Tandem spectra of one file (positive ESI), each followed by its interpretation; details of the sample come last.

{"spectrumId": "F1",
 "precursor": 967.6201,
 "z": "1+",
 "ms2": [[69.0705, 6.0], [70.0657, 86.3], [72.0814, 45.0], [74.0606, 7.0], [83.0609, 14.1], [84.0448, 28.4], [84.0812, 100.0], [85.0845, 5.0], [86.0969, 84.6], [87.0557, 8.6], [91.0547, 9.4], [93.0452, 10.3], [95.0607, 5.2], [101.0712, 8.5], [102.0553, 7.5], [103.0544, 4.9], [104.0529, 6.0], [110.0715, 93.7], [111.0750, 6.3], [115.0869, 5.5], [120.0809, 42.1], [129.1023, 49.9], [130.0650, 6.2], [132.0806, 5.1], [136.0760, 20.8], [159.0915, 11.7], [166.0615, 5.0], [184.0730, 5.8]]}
Ion formula probably C53H88N2NaO12+. Another ion of the same compound would help confirm this. (p = 0.89). It comes off at 163 s.
Assigned peaks: m/z 69.0705 C5H9+; m/z 70.0657 C4H8N+; m/z 72.0814 C4H10N+; m/z 74.0606 C3H8NO+; m/z 83.0609 C4H7N2+; m/z 84.0448 C4H6NO+; m/z 84.0812 C5H10N+; m/z 86.0969 C5H12N+; m/z 87.0557 C3H7N2O+; m/z 91.0547 C7H7+; m/z 93.0452 C5H5N2+; m/z 95.0607 C5H7N2+; m/z 101.0712 C4H9N2O+; m/z 102.0553 C4H8NO2+; m/z 103.0544 C8H7+; m/z 115.0869 C5H11N2O+; m/z 120.0809 C8H10N+; m/z 129.1023 C6H13N2O+; m/z 130.0650 C9H8N+; m/z 132.0806 C9H10N+; m/z 136.0760 C8H10NO+; m/z 159.0915 C10H11N2+; m/z 184.0730 C10H11NNaO+

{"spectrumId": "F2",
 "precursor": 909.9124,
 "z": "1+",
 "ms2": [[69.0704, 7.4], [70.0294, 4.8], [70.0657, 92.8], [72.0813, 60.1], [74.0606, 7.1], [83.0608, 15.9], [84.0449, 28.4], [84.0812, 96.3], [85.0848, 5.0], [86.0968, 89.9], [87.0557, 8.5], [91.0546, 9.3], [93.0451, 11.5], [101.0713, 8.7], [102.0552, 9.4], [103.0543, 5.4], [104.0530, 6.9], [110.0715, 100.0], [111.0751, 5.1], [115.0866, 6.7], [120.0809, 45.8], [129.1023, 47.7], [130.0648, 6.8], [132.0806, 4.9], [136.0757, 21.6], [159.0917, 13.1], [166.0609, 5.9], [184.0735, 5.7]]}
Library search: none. Formula: undetermined. By mass alone: 159.0917 C10H11N2+, 130.0648 C9H8N+, 120.0809 C8H10N+, 115.0866 C5H11N2O+, 110.0715 C5H8N3+, 103.0543 C8H7+, 102.0552 C4H8NO2+, 101.0713 C4H9N2O+, 93.0451 C5H5N2+, 91.0546 C7H7+, 87.0557 C3H7N2O+, 86.0968 C5H12N+, 84.0812 C5H10N+, 84.0449 C4H6NO+, 83.0608 C4H7N2+, 74.0606 C3H8NO+, 72.0813 C4H10N+, 70.0657 C4H8N+, 69.0704 C5H9+. Often a marker: 120.0809 (phenylalanine immonium), 110.0715 (histidine immonium), 84.0812 (lysine or pipecolate immonium); isomers are possible. It comes off at 165 s.

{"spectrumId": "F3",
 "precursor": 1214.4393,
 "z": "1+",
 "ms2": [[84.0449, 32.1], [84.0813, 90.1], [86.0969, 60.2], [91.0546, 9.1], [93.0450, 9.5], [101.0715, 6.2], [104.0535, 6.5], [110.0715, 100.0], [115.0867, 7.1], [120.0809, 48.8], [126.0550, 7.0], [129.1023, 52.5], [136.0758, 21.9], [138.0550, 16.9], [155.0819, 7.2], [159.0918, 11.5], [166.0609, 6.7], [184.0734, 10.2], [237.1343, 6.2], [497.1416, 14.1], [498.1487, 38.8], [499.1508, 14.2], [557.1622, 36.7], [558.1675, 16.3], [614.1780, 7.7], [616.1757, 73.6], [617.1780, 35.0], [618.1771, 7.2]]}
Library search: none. Formula: undetermined. By mass alone: 159.0918 C10H11N2+, 155.0819 C7H11N2O2+, 136.0758 C8H10NO+, 120.0809 C8H10N+, 115.0867 C5H11N2O+, 110.0715 C5H8N3+, 101.0715 C4H9N2O+, 93.0450 C5H5N2+, 91.0546 C7H7+, 86.0969 C5H12N+, 84.0813 C5H10N+, 84.0449 C4H6NO+. Often a marker: 136.0758 (tyrosine immonium), 120.0809 (phenylalanine immonium), 110.0715 (histidine immonium); isomers are possible. It comes off at 167 s.

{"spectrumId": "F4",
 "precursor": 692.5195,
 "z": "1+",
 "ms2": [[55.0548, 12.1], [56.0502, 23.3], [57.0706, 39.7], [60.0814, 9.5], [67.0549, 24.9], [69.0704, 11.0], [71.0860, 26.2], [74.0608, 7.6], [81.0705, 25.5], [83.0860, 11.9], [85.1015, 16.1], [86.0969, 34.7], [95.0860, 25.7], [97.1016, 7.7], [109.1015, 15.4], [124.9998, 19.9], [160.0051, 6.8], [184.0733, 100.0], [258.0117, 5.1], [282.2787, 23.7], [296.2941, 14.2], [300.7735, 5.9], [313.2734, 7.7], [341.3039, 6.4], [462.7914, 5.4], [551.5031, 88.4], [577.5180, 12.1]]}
Composition C37H75NO8P+; not identified further. Class: Glycerophospholipids. A better scan would help confirm this. (p = 0.92). It comes off at 217 s.
Assigned peaks: m/z 55.0548 C4H7+; m/z 56.0502 C3H6N+; m/z 57.0706 C4H9+; m/z 60.0814 C3H10N+; m/z 67.0549 C5H7+; m/z 69.0704 C5H9+; m/z 71.0860 C5H11+; m/z 74.0608 C3H8NO+; m/z 81.0705 C6H9+; m/z 83.0860 C6H11+; m/z 85.1015 C6H13+; m/z 86.0969 C5H12N+; m/z 95.0860 C7H11+; m/z 97.1016 C7H13+; m/z 109.1015 C8H13+; m/z 124.9998 C2H6O4P+; m/z 184.0733 C5H15NO4P+; m/z 282.2787 C18H36NO+; m/z 296.2941 C19H38NO+; m/z 313.2734 C19H37O3+; m/z 551.5031 C35H67O4+

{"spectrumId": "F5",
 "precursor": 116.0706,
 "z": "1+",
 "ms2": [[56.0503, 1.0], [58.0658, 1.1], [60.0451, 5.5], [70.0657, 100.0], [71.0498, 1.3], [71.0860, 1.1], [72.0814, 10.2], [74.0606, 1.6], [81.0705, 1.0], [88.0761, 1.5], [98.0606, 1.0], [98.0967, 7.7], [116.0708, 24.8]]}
[M+H]+ of C5H9NO2, probably Proline, O=C(O)C1CCCN1. Class: Carboxylic acids and derivatives. (p = 0.81). It comes off at 326 s.
Assigned peaks: m/z 60.0451 C2H6NO+ (loss of C3H4O); m/z 70.0657 C4H8N+ pyrrolinium (proline/pyrrolidine immonium); m/z 72.0814 C4H10N+ (loss of CO2); m/z 116.0708 precursor
Ranked candidates for C5H9NO2 [M+H]+: Proline, O=C(O)C1CCCN1 (0.81); other (0.19)

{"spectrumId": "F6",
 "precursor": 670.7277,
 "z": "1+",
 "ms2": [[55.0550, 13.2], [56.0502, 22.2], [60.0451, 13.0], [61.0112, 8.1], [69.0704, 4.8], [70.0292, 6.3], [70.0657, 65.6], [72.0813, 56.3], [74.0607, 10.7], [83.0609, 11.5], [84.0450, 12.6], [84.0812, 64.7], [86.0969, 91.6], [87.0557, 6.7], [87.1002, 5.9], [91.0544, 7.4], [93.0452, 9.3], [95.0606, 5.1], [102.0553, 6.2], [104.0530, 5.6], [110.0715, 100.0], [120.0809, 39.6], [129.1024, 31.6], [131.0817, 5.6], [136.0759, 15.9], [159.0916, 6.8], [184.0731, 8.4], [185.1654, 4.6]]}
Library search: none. Formula: undetermined. By mass alone: 159.0916 C10H11N2+, 136.0759 C8H10NO+, 131.0817 C5H11N2O2+, 129.1024 C6H13N2O+, 120.0809 C8H10N+, 110.0715 C5H8N3+, 102.0553 C4H8NO2+, 95.0606 C5H7N2+, 93.0452 C5H5N2+, 91.0544 C7H7+, 87.0557 C3H7N2O+, 86.0969 C5H12N+, 84.0812 C5H10N+, 84.0450 C4H6NO+, 83.0609 C4H7N2+, 74.0607 C3H8NO+, 72.0813 C4H10N+, 70.0657 C4H8N+, 70.0292 C3H4NO+, 60.0451 C2H6NO+, 56.0502 C3H6N+, 55.0550 C4H7+. Often a marker: 136.0759 (tyrosine immonium), 120.0809 (phenylalanine immonium), 110.0715 (histidine immonium); isomers are possible. It comes off at 345 s.

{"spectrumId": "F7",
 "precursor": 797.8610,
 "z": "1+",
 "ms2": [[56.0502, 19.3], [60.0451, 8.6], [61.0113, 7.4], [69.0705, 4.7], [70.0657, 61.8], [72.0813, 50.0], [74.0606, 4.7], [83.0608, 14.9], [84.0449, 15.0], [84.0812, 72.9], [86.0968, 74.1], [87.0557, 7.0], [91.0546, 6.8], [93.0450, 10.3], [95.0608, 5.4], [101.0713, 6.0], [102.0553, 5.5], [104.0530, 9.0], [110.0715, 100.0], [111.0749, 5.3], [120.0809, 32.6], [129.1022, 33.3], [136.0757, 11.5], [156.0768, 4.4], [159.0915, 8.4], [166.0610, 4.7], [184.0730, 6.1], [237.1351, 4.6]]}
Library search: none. Formula: undetermined. By mass alone: 159.0915 C10H11N2+, 120.0809 C8H10N+, 110.0715 C5H8N3+, 102.0553 C4H8NO2+, 101.0713 C4H9N2O+, 95.0608 C5H7N2+, 93.0450 C5H5N2+, 91.0546 C7H7+, 87.0557 C3H7N2O+, 86.0968 C5H12N+, 84.0812 C5H10N+, 84.0449 C4H6NO+, 83.0608 C4H7N2+, 72.0813 C4H10N+, 70.0657 C4H8N+, 60.0451 C2H6NO+, 56.0502 C3H6N+. Often a marker: 120.0809 (phenylalanine immonium), 110.0715 (histidine immonium), 84.0812 (lysine or pipecolate immonium); isomers are possible. It comes off at 346 s.

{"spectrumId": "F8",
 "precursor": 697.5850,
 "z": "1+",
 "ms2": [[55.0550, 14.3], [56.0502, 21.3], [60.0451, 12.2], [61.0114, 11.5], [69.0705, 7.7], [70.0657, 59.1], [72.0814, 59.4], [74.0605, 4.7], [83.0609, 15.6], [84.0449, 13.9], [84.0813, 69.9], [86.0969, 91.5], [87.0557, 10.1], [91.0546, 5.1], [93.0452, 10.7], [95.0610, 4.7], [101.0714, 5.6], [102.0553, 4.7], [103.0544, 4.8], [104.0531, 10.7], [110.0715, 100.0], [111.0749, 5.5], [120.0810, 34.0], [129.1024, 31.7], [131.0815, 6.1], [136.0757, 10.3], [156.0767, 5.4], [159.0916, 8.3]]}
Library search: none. Formula: undetermined. By mass alone: 159.0916 C10H11N2+, 156.0767 C6H10N3O2+, 131.0815 C5H11N2O2+, 129.1024 C6H13N2O+, 120.0810 C8H10N+, 110.0715 C5H8N3+, 101.0714 C4H9N2O+, 93.0452 C5H5N2+, 91.0546 C7H7+, 87.0557 C3H7N2O+, 86.0969 C5H12N+, 84.0813 C5H10N+, 84.0449 C4H6NO+, 83.0609 C4H7N2+, 72.0814 C4H10N+, 70.0657 C4H8N+, 69.0705 C5H9+, 60.0451 C2H6NO+, 56.0502 C3H6N+, 55.0550 C4H7+. Often a marker: 120.0810 (phenylalanine immonium), 110.0715 (histidine immonium), 86.0969 (leucine or isoleucine immonium); isomers are possible. It comes off at 347 s.

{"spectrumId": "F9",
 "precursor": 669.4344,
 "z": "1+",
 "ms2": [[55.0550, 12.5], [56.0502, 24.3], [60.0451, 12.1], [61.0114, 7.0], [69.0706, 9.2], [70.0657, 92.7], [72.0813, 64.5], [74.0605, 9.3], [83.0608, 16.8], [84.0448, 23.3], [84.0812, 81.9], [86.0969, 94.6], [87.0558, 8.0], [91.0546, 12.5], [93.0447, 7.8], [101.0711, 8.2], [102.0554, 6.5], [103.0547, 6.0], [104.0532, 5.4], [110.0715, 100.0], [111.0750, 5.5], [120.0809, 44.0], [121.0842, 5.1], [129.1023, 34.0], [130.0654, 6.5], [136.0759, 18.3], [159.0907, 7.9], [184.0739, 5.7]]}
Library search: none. Formula: undetermined. By mass alone: 136.0759 C8H10NO+, 130.0654 C9H8N+, 120.0809 C8H10N+, 110.0715 C5H8N3+, 103.0547 C8H7+, 102.0554 C4H8NO2+, 101.0711 C4H9N2O+, 93.0447 C5H5N2+, 91.0546 C7H7+, 87.0558 C3H7N2O+, 86.0969 C5H12N+, 84.0812 C5H10N+, 84.0448 C4H6NO+, 83.0608 C4H7N2+, 74.0605 C3H8NO+, 72.0813 C4H10N+, 70.0657 C4H8N+, 69.0706 C5H9+, 60.0451 C2H6NO+, 56.0502 C3H6N+, 55.0550 C4H7+. Often a marker: 136.0759 (tyrosine immonium), 120.0809 (phenylalanine immonium), 110.0715 (histidine immonium); isomers are possible. It comes off at 349 s.

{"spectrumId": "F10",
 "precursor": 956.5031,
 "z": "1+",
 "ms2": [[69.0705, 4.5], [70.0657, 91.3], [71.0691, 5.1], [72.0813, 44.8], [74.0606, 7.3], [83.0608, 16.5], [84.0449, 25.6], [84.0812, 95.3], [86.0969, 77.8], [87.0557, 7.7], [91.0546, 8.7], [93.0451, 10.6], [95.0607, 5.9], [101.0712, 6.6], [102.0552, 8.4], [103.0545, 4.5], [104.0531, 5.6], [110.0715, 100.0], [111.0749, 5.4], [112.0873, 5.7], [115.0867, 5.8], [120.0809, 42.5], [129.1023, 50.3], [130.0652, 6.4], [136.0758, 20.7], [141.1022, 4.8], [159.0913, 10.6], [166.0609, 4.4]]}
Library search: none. Formula: undetermined. By mass alone: 130.0652 C9H8N+, 120.0809 C8H10N+, 115.0867 C5H11N2O+, 112.0873 C5H10N3+, 110.0715 C5H8N3+, 102.0552 C4H8NO2+, 101.0712 C4H9N2O+, 95.0607 C5H7N2+, 93.0451 C5H5N2+, 91.0546 C7H7+, 87.0557 C3H7N2O+, 86.0969 C5H12N+, 84.0812 C5H10N+, 84.0449 C4H6NO+, 83.0608 C4H7N2+, 74.0606 C3H8NO+, 72.0813 C4H10N+, 70.0657 C4H8N+. Often a marker: 120.0809 (phenylalanine immonium), 110.0715 (histidine immonium), 84.0812 (lysine or pipecolate immonium); isomers are possible. It comes off at 350 s.

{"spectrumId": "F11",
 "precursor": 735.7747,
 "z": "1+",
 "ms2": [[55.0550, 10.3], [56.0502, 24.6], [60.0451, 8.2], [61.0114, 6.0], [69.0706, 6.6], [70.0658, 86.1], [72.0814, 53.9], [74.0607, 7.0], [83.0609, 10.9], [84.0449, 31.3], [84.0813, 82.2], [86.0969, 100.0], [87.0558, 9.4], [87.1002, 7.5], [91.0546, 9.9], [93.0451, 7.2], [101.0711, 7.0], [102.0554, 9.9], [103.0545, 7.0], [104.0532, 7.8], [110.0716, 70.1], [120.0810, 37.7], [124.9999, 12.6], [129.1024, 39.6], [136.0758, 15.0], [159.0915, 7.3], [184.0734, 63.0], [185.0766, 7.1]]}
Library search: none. Formula: undetermined. By mass alone: 159.0915 C10H11N2+, 136.0758 C8H10NO+, 129.1024 C6H13N2O+, 120.0810 C8H10N+, 110.0716 C5H8N3+, 103.0545 C8H7+, 102.0554 C4H8NO2+, 101.0711 C4H9N2O+, 93.0451 C5H5N2+, 91.0546 C7H7+, 87.0558 C3H7N2O+, 86.0969 C5H12N+, 84.0813 C5H10N+, 84.0449 C4H6NO+, 83.0609 C4H7N2+, 74.0607 C3H8NO+, 72.0814 C4H10N+, 70.0658 C4H8N+, 69.0706 C5H9+, 60.0451 C2H6NO+, 56.0502 C3H6N+, 55.0550 C4H7+. Often a marker: 120.0810 (phenylalanine immonium), 110.0716 (histidine immonium), 84.0813 (lysine or pipecolate immonium); isomers are possible. It comes off at 353 s.

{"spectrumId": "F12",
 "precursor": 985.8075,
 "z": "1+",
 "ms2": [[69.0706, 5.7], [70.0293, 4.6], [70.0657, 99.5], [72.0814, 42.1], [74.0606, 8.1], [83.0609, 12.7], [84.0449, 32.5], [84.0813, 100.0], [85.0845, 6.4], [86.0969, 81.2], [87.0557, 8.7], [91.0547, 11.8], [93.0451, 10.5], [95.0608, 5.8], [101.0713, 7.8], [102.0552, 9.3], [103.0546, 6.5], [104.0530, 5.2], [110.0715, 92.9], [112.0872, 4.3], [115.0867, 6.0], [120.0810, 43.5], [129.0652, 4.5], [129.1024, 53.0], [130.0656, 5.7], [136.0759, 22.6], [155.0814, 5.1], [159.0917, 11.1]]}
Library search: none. Formula: undetermined. By mass alone: 159.0917 C10H11N2+, 136.0759 C8H10NO+, 130.0656 C9H8N+, 129.1024 C6H13N2O+, 120.0810 C8H10N+, 115.0867 C5H11N2O+, 110.0715 C5H8N3+, 103.0546 C8H7+, 102.0552 C4H8NO2+, 101.0713 C4H9N2O+, 95.0608 C5H7N2+, 93.0451 C5H5N2+, 91.0547 C7H7+, 87.0557 C3H7N2O+, 86.0969 C5H12N+, 84.0813 C5H10N+, 84.0449 C4H6NO+, 83.0609 C4H7N2+, 74.0606 C3H8NO+, 72.0814 C4H10N+, 70.0657 C4H8N+, 69.0706 C5H9+. Often a marker: 136.0759 (tyrosine immonium), 120.0810 (phenylalanine immonium), 110.0715 (histidine immonium); isomers are possible. It comes off at 354 s.

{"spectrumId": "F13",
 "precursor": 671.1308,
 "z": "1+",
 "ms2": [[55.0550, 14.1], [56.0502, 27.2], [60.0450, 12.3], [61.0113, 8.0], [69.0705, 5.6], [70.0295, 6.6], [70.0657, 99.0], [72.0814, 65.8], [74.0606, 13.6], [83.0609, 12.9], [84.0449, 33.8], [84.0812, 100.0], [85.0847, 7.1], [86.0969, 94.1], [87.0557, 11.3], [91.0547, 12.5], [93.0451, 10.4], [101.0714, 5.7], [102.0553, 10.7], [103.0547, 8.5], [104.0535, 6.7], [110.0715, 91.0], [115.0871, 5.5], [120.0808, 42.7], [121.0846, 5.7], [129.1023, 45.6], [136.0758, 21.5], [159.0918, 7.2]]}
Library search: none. Formula: undetermined. By mass alone: 159.0918 C10H11N2+, 129.1023 C6H13N2O+, 120.0808 C8H10N+, 115.0871 C5H11N2O+, 110.0715 C5H8N3+, 103.0547 C8H7+, 102.0553 C4H8NO2+, 101.0714 C4H9N2O+, 93.0451 C5H5N2+, 91.0547 C7H7+, 87.0557 C3H7N2O+, 86.0969 C5H12N+, 84.0812 C5H10N+, 84.0449 C4H6NO+, 83.0609 C4H7N2+, 74.0606 C3H8NO+, 72.0814 C4H10N+, 70.0657 C4H8N+, 70.0295 C3H4NO+, 69.0705 C5H9+, 60.0450 C2H6NO+, 56.0502 C3H6N+, 55.0550 C4H7+. Often a marker: 120.0808 (phenylalanine immonium), 110.0715 (histidine immonium), 86.0969 (leucine or isoleucine immonium); isomers are possible. It comes off at 355 s.

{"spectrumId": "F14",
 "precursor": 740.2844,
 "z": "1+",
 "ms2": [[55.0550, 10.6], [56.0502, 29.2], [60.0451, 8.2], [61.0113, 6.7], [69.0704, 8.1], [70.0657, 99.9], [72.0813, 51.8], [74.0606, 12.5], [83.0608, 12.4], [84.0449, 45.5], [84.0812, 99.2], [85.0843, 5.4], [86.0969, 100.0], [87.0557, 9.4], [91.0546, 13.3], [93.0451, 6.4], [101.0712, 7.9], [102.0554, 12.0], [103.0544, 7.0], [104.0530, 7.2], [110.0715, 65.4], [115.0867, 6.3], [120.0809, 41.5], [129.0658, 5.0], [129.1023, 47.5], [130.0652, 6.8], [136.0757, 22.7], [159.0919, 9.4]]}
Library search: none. Formula: undetermined. By mass alone: 159.0919 C10H11N2+, 130.0652 C9H8N+, 120.0809 C8H10N+, 115.0867 C5H11N2O+, 110.0715 C5H8N3+, 103.0544 C8H7+, 102.0554 C4H8NO2+, 101.0712 C4H9N2O+, 93.0451 C5H5N2+, 91.0546 C7H7+, 87.0557 C3H7N2O+, 86.0969 C5H12N+, 84.0812 C5H10N+, 84.0449 C4H6NO+, 83.0608 C4H7N2+, 74.0606 C3H8NO+, 72.0813 C4H10N+, 70.0657 C4H8N+, 69.0704 C5H9+, 60.0451 C2H6NO+, 56.0502 C3H6N+, 55.0550 C4H7+. Often a marker: 120.0809 (phenylalanine immonium), 110.0715 (histidine immonium), 86.0969 (leucine or isoleucine immonium); isomers are possible. It comes off at 355 s.

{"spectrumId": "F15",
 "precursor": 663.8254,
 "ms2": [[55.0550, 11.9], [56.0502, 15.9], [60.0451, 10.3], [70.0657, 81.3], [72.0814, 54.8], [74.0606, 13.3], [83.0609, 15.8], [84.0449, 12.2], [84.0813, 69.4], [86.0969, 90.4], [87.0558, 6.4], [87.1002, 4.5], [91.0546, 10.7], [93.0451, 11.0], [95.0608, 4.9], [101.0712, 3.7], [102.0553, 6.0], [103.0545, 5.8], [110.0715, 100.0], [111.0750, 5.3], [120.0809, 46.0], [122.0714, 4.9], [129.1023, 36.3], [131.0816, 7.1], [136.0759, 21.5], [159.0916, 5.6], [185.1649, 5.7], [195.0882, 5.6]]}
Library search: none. Formula: undetermined. By mass alone: 159.0916 C10H11N2+, 136.0759 C8H10NO+, 131.0816 C5H11N2O2+, 120.0809 C8H10N+, 110.0715 C5H8N3+, 103.0545 C8H7+, 102.0553 C4H8NO2+, 93.0451 C5H5N2+, 91.0546 C7H7+, 87.0558 C3H7N2O+, 86.0969 C5H12N+, 84.0813 C5H10N+, 84.0449 C4H6NO+, 83.0609 C4H7N2+, 74.0606 C3H8NO+, 72.0814 C4H10N+, 70.0657 C4H8N+, 60.0451 C2H6NO+, 56.0502 C3H6N+, 55.0550 C4H7+. Often a marker: 136.0759 (tyrosine immonium), 120.0809 (phenylalanine immonium), 110.0715 (histidine immonium); isomers are possible. It comes off at 355 s.

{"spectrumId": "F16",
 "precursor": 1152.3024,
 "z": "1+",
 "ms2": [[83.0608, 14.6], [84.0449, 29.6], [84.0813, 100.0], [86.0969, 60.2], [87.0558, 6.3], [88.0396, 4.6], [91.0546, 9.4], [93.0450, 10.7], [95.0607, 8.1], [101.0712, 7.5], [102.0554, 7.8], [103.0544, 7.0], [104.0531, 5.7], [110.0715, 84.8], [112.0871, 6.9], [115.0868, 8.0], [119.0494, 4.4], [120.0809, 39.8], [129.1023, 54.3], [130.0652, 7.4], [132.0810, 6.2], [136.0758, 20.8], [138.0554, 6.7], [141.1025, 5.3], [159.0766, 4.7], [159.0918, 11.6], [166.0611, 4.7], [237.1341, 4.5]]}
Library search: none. Formula: undetermined. By mass alone: 159.0918 C10H11N2+, 141.1025 C7H13N2O+, 138.0554 C7H8NO2+, 136.0758 C8H10NO+, 132.0810 C9H10N+, 130.0652 C9H8N+, 120.0809 C8H10N+, 115.0868 C5H11N2O+, 112.0871 C5H10N3+, 110.0715 C5H8N3+, 103.0544 C8H7+, 102.0554 C4H8NO2+, 101.0712 C4H9N2O+, 95.0607 C5H7N2+, 93.0450 C5H5N2+, 91.0546 C7H7+, 87.0558 C3H7N2O+, 86.0969 C5H12N+, 84.0813 C5H10N+, 84.0449 C4H6NO+, 83.0608 C4H7N2+. Often a marker: 136.0758 (tyrosine immonium), 120.0809 (phenylalanine immonium), 110.0715 (histidine immonium); isomers are possible. It comes off at 356 s.

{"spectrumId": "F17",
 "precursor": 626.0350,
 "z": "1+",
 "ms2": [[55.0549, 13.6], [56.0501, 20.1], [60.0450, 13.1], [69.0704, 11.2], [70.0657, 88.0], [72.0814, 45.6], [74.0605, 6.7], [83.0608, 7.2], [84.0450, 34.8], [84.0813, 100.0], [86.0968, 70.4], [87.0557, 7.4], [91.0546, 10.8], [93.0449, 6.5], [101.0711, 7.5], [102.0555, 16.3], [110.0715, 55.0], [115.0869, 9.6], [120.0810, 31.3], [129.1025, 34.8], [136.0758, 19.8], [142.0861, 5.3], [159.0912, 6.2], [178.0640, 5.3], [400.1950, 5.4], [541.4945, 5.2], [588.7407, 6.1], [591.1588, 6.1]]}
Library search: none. Formula: undetermined. By mass alone: 129.1025 C6H13N2O+, 120.0810 C8H10N+, 115.0869 C5H11N2O+, 110.0715 C5H8N3+, 102.0555 C4H8NO2+, 101.0711 C4H9N2O+, 93.0449 C5H5N2+, 91.0546 C7H7+, 87.0557 C3H7N2O+, 86.0968 C5H12N+, 84.0813 C5H10N+, 84.0450 C4H6NO+, 83.0608 C4H7N2+, 74.0605 C3H8NO+, 72.0814 C4H10N+, 70.0657 C4H8N+, 69.0704 C5H9+, 60.0450 C2H6NO+, 56.0501 C3H6N+, 55.0549 C4H7+. Often a marker: 120.0810 (phenylalanine immonium), 110.0715 (histidine immonium), 86.0968 (leucine or isoleucine immonium); isomers are possible. It comes off at 356 s.

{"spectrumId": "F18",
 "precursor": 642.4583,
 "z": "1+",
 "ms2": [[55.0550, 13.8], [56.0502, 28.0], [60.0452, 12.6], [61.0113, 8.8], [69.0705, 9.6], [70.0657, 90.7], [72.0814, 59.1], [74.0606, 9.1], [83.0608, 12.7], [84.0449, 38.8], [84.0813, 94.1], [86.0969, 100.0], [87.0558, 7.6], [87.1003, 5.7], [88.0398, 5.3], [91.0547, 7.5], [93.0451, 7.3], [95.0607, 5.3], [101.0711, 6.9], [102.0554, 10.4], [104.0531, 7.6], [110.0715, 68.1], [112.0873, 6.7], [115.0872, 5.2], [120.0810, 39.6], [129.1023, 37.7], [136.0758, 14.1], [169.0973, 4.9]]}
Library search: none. Formula: undetermined. By mass alone: 120.0810 C8H10N+, 115.0872 C5H11N2O+, 112.0873 C5H10N3+, 110.0715 C5H8N3+, 102.0554 C4H8NO2+, 101.0711 C4H9N2O+, 95.0607 C5H7N2+, 93.0451 C5H5N2+, 91.0547 C7H7+, 88.0398 C3H6NO2+, 87.0558 C3H7N2O+, 86.0969 C5H12N+, 84.0813 C5H10N+, 84.0449 C4H6NO+, 83.0608 C4H7N2+, 74.0606 C3H8NO+, 72.0814 C4H10N+, 70.0657 C4H8N+, 69.0705 C5H9+, 60.0452 C2H6NO+, 56.0502 C3H6N+, 55.0550 C4H7+. Often a marker: 120.0810 (phenylalanine immonium), 110.0715 (histidine immonium), 86.0969 (leucine or isoleucine immonium); isomers are possible. It comes off at 357 s.

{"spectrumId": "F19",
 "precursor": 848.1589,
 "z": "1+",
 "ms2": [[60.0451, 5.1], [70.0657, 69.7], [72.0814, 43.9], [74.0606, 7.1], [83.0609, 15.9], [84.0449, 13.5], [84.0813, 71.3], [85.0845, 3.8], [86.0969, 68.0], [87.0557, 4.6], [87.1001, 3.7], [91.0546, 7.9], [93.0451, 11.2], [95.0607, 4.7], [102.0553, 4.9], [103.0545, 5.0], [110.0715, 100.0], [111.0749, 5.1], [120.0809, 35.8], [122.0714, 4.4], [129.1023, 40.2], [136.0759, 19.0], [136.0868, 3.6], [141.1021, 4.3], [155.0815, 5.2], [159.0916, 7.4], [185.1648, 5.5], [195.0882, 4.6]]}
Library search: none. Formula: undetermined. By mass alone: 159.0916 C10H11N2+, 136.0759 C8H10NO+, 120.0809 C8H10N+, 110.0715 C5H8N3+, 103.0545 C8H7+, 93.0451 C5H5N2+, 91.0546 C7H7+, 86.0969 C5H12N+, 84.0813 C5H10N+, 84.0449 C4H6NO+, 83.0609 C4H7N2+, 74.0606 C3H8NO+, 72.0814 C4H10N+, 70.0657 C4H8N+, 60.0451 C2H6NO+. Often a marker: 136.0759 (tyrosine immonium), 120.0809 (phenylalanine immonium), 110.0715 (histidine immonium); isomers are possible. It comes off at 358 s.

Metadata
Acquired on: Q Exactive Plus
Run type: pooled QC
Method: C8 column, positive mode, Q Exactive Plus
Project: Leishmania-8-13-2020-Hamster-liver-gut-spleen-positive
